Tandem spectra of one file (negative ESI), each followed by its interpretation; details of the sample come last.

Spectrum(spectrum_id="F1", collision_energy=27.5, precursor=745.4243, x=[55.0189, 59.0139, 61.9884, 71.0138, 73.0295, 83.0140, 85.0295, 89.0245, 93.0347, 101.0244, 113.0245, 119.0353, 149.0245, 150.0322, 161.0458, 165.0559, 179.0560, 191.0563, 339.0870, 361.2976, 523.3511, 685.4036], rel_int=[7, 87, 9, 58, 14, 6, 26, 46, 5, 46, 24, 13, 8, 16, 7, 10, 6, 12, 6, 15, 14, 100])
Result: Mass differences fit C2H4O2 to 685.4036. Small ions: 161.0458 C6H9O5-, 119.0353 C4H7O4-, 113.0245 C5H5O3-, 101.0244 C4H5O3-, 93.0347 C6H5O-, 89.0245 C3H5O3-, 85.0295 C4H5O2-, 83.0140 C4H3O2-, 73.0295 C3H5O2-, 71.0138 C3H3O2-, 59.0139 C2H3O2-, 55.0189 C3H3O-. Formula: undetermined. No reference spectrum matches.

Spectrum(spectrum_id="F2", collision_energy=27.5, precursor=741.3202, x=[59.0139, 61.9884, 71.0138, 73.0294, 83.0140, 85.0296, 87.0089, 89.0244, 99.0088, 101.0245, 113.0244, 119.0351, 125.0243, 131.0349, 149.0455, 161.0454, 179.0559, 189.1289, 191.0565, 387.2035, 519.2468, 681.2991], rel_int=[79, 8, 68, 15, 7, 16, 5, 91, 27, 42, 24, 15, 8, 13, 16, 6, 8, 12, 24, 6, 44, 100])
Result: Mass differences fit C2H4O2 to 681.2991. Tentative formulas, best first: C32H53O19- (97% of fragment height). Under C32H53O19-: assigned ions: 681.2991 C30H49O17-, 519.2468 C24H39O12-, 387.2035 C19H31O8-, 191.0565 C7H11O6-, 189.1289 C13H17O-, 179.0559 C6H11O6-, 161.0454 C6H9O5-, 149.0455 C5H9O5-, 131.0349 C5H7O4-, 125.0243 C6H5O3-, 119.0351 C4H7O4-, 113.0244 C5H5O3-, 101.0245 C4H5O3-, 99.0088 C4H3O3-, 89.0244 C3H5O3-, 87.0089 C3H3O3-, 85.0296 C4H5O2-, 83.0140 C4H3O2-, 73.0294 C3H5O2-, 71.0138 C3H3O2-, 59.0139 C2H3O2-. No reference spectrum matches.

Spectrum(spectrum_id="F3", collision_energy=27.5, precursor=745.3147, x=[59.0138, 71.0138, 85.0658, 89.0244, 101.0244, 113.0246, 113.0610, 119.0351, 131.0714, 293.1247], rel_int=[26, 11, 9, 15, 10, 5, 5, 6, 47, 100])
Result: Small ions: 131.0714 C6H11O3-, 119.0351 C4H7O4-, 113.0610 C6H9O2-, 101.0244 C4H5O3-, 89.0244 C3H5O3-, 85.0658 C5H9O-, 71.0138 C3H3O2-, 59.0138 C2H3O2-. Tentative formulas, best first: C31H53O20- (98% of fragment height); C42H50O10P- (98% of fragment height); C32H49N4O16- (98% of fragment height). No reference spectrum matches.

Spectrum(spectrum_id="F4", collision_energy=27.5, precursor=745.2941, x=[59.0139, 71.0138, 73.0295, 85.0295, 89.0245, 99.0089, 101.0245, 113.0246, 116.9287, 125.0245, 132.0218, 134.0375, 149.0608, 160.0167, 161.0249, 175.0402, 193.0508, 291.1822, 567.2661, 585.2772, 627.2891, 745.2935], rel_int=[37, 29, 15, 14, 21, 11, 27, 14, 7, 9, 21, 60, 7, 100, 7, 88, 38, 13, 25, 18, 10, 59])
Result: Small ions: 125.0245 C6H5O3-, 113.0246 C5H5O3-, 101.0245 C4H5O3-, 99.0089 C4H3O3-, 89.0245 C3H5O3-, 85.0295 C4H5O2-, 73.0295 C3H5O2-, 71.0138 C3H3O2-, 59.0139 C2H3O2-. Tentative formulas, best first: C34H49O18- (97% of fragment height). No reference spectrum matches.

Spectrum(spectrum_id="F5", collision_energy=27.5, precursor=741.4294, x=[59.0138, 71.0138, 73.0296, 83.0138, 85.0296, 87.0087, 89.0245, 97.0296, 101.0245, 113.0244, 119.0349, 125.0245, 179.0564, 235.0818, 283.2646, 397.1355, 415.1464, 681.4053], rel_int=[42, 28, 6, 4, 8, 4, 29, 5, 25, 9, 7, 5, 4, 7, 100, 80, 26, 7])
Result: Small ions: 125.0245 C6H5O3-, 119.0349 C4H7O4-, 113.0244 C5H5O3-, 101.0245 C4H5O3-, 89.0245 C3H5O3-, 85.0296 C4H5O2-, 73.0296 C3H5O2-, 71.0138 C3H3O2-, 59.0138 C2H3O2-. Formula: undetermined. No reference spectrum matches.

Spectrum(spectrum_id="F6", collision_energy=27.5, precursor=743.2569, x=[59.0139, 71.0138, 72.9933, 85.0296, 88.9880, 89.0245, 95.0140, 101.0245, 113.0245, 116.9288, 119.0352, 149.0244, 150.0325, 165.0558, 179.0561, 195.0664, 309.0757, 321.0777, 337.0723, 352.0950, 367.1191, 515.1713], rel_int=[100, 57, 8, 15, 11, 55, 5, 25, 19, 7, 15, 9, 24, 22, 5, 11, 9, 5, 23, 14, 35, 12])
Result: Small ions: 119.0352 C4H7O4-, 113.0245 C5H5O3-, 101.0245 C4H5O3-, 95.0140 C5H3O2-, 89.0245 C3H5O3-, 85.0296 C4H5O2-, 72.9933 C2HO3-, 71.0138 C3H3O2-, 59.0139 C2H3O2-. Tentative formulas, best first: C37H43O16- (94% of fragment height); C25H47N2O23- (94% of fragment height). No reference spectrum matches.

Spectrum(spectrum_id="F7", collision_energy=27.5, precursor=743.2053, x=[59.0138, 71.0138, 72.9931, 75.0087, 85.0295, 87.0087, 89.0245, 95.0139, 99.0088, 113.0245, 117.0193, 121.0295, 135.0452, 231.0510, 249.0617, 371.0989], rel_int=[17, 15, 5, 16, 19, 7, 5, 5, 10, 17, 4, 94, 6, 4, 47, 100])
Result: Best ion formula, uncertain: C32H39O20-. Estimated probability 0.51.
Peak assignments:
59.0138: C2H3O2-
71.0138: C3H3O2-
72.9931: C2HO3-
75.0087: C2H3O3-
85.0295: C4H5O2-
87.0087: C3H3O3-
89.0245: C3H5O3-
95.0139: C5H3O2-
99.0088: C4H3O3-
113.0245: C5H5O3-
117.0193: C4H5O4-
121.0295: C7H5O2-
135.0452: C8H7O2-
249.0617: C9H13O8-
371.0989: C16H19O10-

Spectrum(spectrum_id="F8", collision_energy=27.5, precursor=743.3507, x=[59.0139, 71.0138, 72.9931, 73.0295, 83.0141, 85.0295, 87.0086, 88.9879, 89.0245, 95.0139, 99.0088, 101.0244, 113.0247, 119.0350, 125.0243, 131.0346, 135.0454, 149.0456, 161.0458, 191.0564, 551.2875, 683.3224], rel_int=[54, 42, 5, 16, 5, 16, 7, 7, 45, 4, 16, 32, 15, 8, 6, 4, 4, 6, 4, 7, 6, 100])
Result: C36H55O16-; most likely C34H52O14 as [M+CH3COO]-. No structure assigned. Likely class: Steroids and steroid derivatives. Estimated probability 0.88.
Peak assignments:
59.0139: C2H3O2-
71.0138: C3H3O2-
72.9931: C2HO3-
73.0295: C3H5O2-
83.0141: C4H3O2-
85.0295: C4H5O2-
87.0086: C3H3O3-
88.9879: C2HO4-
89.0245: C3H5O3-
99.0088: C4H3O3-
101.0244: C4H5O3-
113.0247: C5H5O3-
119.0350: C4H7O4-
125.0243: C6H5O3-
149.0456: C5H9O5-
191.0564: C7H11O6-
551.2875: C29H43O10-

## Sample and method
Source given for the study: Crataegus pinnatifida
MS platform: Q Exactive
Title: Reference metabolome of Crataegus pinnatifida, several tissues, redundant spectra removed
